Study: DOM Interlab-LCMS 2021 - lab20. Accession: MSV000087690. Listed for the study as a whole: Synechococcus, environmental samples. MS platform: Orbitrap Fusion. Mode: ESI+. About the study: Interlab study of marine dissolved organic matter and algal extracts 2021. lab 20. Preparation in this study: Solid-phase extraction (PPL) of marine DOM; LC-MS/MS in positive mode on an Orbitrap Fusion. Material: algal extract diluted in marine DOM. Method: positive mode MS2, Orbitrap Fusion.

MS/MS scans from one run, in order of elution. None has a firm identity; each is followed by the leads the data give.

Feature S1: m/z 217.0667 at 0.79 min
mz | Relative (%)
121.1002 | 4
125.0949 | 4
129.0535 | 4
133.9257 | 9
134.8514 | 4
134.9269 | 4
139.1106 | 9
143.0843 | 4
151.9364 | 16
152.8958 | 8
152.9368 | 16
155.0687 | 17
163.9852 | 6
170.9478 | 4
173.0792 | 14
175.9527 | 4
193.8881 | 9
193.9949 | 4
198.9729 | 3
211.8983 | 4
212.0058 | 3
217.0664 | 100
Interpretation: Tentative composition C7H14NaO6+. This spectrum alone may not be enough to confirm it.

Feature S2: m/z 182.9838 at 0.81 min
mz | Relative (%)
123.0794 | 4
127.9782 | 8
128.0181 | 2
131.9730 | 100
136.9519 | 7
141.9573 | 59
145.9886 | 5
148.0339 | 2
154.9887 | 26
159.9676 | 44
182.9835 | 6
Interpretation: Reads as inorganic or metal-containing ion.

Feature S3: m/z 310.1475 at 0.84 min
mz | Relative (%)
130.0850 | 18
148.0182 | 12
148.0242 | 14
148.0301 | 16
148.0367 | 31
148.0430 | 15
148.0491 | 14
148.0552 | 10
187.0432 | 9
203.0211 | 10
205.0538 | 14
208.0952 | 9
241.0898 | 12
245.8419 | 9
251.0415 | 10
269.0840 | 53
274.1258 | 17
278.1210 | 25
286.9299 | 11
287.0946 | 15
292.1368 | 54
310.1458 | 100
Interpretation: Ion C12H24NO8+, likely [M+H]+ of C12H23NO8; structure open.

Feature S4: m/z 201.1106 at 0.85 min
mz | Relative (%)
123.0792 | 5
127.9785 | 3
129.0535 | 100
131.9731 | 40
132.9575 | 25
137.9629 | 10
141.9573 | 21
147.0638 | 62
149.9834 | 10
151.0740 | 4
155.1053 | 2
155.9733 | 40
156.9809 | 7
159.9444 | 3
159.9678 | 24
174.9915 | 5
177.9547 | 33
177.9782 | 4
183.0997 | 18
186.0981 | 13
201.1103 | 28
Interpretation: Ion C10H17O4+, likely [M+H]+ of C10H16O4; structure open.

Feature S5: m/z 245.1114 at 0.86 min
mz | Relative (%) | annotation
135.1155 | 1 | 
137.0698 | 4 | C7H9N2O+
138.0774 | 1 | 
149.1309 | 1 | 
150.0774 | 3 | 
151.0853 | 2 | C8H11N2O+
155.0799 | 1 | C7H11N2O2+
163.0850 | 1 | C9H11N2O+
168.0876 | 1 | 
184.0824 | 4 | C8H12N2O3+•
185.0903 | 1 | 
186.0982 | 34 | 
197.0900 | 2 | C9H13N2O3+
199.0694 | 1 | 
199.1058 | 3 | C9H15N2O3+
204.0246 | 2 | 
209.0900 | 5 | C10H13N2O3+
227.1006 | 2 | C10H15N2O4+
230.0876 | 19 | C9H14N2O5+•
245.1109 | 100 | C10H17N2O5+ precursor
Interpretation: [M+H]+ of C10H16N2O5, probably Palythine, COC1=C(NCC(=O)O)CC(O)(CO)CC1=N. Likely class: Carboxylic acids and derivatives.
Structure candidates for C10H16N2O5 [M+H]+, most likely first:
Palythine, COC1=C(NCC(=O)O)CC(O)(CO)CC1=N: 0.79
something else: 0.21

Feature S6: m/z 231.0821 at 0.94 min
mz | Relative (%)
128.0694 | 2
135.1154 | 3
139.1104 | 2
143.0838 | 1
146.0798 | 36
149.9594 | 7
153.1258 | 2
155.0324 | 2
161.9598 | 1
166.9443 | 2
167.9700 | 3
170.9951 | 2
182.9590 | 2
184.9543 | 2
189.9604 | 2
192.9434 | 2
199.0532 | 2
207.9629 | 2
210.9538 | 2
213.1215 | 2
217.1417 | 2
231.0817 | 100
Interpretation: Tentative composition C8H16NaO6+. This spectrum alone may not be enough to confirm it.

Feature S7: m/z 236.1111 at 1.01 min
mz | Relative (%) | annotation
126.0538 | 44 | C6H8NO2+
127.0376 | 2 | 
138.0537 | 100 | C7H8NO2+
140.0694 | 3 | 
144.0643 | 35 | C6H10NO3+
146.0799 | 2 | 
154.0484 | 3 | 
158.0797 | 2 | 
168.0640 | 17 | C8H10NO3+
184.9546 | 3 | 
186.0744 | 18 | C8H12NO4+
190.0844 | 3 | 
192.0999 | 2 | 
194.9387 | 2 | 
195.0860 | 5 | 
204.0847 | 18 | C8H14NO5+
218.1003 | 2 | 
218.1154 | 5 | 
Interpretation: [M+H]+ of C9H17NO6; probably Methyl 2-acetamido-2-deoxy-glucopyranoside, COC1OC(CO)C(O)C(O)C1NC(C)=O or a near isomer.

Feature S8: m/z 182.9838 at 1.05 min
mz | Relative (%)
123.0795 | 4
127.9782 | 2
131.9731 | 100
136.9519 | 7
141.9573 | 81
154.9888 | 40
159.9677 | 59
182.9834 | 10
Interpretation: Reads as inorganic or metal-containing ion.

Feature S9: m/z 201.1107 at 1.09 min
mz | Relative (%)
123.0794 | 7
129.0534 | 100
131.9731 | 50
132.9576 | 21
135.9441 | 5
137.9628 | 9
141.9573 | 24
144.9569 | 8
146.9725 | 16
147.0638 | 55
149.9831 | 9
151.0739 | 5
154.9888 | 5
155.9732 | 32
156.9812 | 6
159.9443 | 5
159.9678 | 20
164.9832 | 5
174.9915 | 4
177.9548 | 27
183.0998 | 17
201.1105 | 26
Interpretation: Ion C10H17O4+, likely [M+H]+ of C10H16O4; structure open.

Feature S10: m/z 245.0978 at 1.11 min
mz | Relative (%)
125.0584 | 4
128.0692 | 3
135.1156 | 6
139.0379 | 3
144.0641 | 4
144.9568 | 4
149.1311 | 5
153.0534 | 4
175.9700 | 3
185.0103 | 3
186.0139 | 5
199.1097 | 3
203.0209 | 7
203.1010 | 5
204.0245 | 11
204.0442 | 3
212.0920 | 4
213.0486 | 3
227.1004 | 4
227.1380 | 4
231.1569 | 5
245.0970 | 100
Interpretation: Tentative composition C9H18NaO6+. This spectrum alone may not be enough to confirm it.

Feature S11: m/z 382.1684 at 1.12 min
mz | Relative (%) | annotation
126.0538 | 50 | C6H8NO2+
128.0694 | 7 | C6H10NO2+
138.0537 | 92 | C7H8NO2+
144.0643 | 41 | C6H10NO3+
148.0213 | 8 | 
148.0280 | 14 | 
148.0347 | 25 | 
148.0416 | 14 | 
148.0480 | 12 | 
148.0544 | 8 | 
148.0955 | 14 | C6H14NO3+
168.0640 | 41 | C8H10NO3+
170.0796 | 20 | C8H12NO3+
174.1105 | 10 | C8H16NO3+
186.0744 | 66 | C8H12NO4+
188.0897 | 8 | C8H14NO4+
190.1053 | 30 | C8H16NO4+
204.0847 | 100 | C8H14NO5+
218.0999 | 9 | C9H16NO5+
350.1420 | 7 | C14H24NO9+
364.1090 | 12 | 
365.0951 | 13 | 
Interpretation: [M+H]+ of C15H27NO10; a weak lead is alpha-Fucp-(1->3)-GlcpNAcOMe, COC1OC(CO)C(O)C(OC2OC(C)C(O)C(O)C2O)C1NC(C)=O or something close to it.
Structure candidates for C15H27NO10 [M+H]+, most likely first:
alpha-Fucp-(1->3)-GlcpNAcOMe, COC1OC(CO)C(O)C(OC2OC(C)C(O)C(O)C2O)C1NC(C)=O: 0.13
COC1OC(CO)C(OC2OC(C)C(O)C(O)C2O)C(O)C1NC(C)=O: 0.04
COC1OC(COC2OC(C)C(O)C(O)C2O)C(O)C(O)C1NC(C)=O: 0.03
something else: 0.80

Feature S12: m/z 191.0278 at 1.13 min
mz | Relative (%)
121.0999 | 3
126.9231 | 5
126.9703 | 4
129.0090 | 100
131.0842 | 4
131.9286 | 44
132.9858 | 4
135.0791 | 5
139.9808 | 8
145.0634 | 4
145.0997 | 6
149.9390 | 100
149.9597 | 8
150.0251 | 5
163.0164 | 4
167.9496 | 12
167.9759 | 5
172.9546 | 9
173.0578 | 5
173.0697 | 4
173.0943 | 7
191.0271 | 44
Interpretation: Reads as calcium adduct ion (CaC5H13NO2S+).

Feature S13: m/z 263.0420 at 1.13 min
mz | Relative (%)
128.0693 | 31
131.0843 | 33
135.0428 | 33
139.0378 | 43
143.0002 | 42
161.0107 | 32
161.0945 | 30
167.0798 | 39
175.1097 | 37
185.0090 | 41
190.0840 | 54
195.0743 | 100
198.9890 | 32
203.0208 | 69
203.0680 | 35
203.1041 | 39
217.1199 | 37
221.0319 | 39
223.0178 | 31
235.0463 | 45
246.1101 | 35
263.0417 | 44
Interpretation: Mass differences fit CO to 235.0463, C2H2O to 221.0319, C2H4O2 to 203.0208. By mass alone: 167.0798 C8H11N2O2+, 139.0378 C7H7O3+, 128.0693 C6H10NO2+. No formula scored well. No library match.

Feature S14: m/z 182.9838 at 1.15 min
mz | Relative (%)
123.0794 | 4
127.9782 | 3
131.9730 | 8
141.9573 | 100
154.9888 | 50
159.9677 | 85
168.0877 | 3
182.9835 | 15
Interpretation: Reads as inorganic or metal-containing ion.

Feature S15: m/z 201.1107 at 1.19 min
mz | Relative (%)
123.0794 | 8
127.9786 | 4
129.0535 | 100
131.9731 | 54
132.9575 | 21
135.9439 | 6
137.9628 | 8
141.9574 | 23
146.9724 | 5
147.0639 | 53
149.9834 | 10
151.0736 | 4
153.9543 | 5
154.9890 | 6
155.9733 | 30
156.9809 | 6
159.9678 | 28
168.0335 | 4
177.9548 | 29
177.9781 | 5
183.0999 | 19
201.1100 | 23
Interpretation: Ion C10H17O4+, likely [M+H]+ of C10H16O4; structure open.
